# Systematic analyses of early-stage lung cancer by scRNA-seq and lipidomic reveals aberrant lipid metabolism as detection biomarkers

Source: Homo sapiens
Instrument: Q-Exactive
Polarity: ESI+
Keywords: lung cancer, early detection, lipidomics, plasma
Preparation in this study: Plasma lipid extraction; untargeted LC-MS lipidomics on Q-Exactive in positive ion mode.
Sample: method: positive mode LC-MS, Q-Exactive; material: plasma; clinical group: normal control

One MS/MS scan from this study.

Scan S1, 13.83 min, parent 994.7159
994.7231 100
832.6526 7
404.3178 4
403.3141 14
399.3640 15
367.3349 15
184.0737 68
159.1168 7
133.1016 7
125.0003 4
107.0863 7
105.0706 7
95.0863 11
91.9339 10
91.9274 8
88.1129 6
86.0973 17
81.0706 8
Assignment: Small ions: 133.1016 C10H13+, 107.0863 C8H11+, 105.0706 C8H9+, 95.0863 C7H11+, 88.1129 C5H14N+, 86.0973 C5H12N+, 81.0706 C6H9+.
